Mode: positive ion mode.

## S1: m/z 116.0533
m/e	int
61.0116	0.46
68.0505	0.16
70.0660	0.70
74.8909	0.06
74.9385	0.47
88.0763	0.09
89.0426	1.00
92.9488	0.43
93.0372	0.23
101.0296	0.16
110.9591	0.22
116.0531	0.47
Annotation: Precursor loses HCN to 89.0426, CH4S to 68.0505. No formula scored well. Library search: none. RT = 968 s

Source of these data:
Instrument: Q Exactive
Method: iterative inclusion list acquisition
Run type: pooled QC
Data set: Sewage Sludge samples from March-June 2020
